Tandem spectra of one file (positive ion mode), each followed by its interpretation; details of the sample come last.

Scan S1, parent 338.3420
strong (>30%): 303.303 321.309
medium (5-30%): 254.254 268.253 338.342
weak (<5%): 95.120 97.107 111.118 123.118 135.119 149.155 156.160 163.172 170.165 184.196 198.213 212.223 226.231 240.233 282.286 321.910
Ion formula probably C22H44NO+. Much of the strong signal is not assigned to this ion. It comes off at 826 s.

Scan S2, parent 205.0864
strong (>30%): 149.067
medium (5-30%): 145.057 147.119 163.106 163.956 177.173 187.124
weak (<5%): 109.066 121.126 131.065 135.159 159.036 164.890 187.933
Ion formula probably C12H13O3+. This scan alone may not settle the call. Much of the strong signal is not assigned to this ion. It comes off at 815 s.

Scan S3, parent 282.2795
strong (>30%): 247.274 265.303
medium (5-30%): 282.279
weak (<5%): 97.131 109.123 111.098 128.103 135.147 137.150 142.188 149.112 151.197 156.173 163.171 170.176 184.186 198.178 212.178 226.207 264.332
Ion formula C18H36NO+; adduct and structure open. This scan alone may not settle the call. Much of the strong signal is not assigned to this ion. It comes off at 826 s.

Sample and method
Species: Homo sapiens
MS platform: LTQ Velos ETD
This injection: material: cerebrospinal fluid; clinical group: reference population (no known metabolic disease); method: lipidomics LC-MS/MS positive mode
Project: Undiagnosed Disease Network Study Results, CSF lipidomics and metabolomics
